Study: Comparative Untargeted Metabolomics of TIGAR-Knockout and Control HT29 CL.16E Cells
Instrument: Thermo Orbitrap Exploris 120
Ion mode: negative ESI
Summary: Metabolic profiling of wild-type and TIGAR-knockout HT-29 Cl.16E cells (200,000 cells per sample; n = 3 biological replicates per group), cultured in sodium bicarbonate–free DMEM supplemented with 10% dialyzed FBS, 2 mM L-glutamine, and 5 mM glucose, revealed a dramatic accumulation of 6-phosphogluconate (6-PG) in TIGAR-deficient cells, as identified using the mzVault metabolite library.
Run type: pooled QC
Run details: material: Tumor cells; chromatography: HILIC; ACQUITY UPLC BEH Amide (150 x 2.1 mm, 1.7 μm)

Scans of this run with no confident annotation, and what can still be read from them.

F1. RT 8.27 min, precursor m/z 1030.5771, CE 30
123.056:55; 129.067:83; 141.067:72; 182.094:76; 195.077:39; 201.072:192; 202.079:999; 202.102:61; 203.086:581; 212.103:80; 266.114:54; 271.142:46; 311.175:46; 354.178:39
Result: No confident match or formula.

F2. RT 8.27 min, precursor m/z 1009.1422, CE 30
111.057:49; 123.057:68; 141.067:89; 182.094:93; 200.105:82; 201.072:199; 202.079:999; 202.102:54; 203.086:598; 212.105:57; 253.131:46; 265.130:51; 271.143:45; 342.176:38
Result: Not annotated.

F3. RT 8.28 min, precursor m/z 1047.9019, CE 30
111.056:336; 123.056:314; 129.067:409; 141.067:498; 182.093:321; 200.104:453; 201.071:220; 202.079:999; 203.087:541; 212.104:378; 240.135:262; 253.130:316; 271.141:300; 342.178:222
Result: Not annotated.

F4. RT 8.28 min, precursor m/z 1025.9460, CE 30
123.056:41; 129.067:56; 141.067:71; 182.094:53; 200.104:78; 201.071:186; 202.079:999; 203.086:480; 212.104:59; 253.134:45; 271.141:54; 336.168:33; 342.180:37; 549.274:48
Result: Not annotated.

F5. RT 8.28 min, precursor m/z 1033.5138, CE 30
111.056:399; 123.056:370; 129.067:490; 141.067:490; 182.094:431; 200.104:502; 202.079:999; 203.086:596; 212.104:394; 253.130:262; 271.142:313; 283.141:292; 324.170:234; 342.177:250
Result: No confident match or formula.

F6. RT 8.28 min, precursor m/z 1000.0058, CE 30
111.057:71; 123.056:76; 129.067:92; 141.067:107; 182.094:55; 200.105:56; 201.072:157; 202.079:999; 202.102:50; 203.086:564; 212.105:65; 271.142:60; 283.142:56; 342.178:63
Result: Not annotated.

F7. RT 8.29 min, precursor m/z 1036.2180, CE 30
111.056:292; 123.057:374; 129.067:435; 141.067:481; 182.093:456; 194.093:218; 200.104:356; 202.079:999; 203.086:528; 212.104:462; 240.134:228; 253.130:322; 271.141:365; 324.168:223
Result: No annotation.

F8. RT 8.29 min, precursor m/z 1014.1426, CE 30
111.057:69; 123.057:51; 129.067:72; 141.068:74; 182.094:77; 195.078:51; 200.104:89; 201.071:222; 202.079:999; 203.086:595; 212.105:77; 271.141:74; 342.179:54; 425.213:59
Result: Unassigned. The spectrum may be mixed.

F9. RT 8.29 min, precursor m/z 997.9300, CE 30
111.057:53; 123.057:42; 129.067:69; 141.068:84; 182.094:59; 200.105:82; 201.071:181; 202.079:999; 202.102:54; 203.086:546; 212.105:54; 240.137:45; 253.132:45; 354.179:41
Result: Unknown. The spectrum may be mixed.

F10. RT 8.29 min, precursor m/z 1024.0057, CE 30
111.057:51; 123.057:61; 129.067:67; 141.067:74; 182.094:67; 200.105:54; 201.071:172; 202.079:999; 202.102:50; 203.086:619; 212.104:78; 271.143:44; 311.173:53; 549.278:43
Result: No confident match or formula.

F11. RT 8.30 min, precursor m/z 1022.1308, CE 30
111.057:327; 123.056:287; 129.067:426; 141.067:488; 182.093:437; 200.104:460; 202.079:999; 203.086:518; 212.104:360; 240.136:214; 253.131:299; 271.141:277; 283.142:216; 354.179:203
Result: Unassigned. The spectrum may be mixed.

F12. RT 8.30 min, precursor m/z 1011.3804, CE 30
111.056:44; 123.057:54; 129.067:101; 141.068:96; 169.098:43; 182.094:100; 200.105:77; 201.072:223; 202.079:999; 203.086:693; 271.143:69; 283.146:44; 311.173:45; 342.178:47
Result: Unassigned.

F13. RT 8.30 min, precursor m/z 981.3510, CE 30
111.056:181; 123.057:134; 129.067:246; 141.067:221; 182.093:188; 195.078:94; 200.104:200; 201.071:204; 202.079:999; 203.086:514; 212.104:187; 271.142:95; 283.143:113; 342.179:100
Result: No confident match or formula. The spectrum may be mixed.

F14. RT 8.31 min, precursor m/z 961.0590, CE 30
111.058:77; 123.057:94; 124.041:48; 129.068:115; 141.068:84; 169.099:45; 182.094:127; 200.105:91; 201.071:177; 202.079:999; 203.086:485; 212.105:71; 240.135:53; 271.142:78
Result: No confident match or formula.

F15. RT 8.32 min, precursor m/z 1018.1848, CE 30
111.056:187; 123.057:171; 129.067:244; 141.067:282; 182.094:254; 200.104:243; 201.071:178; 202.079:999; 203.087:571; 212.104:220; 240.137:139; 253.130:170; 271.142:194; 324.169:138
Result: Not annotated. The spectrum may be mixed.
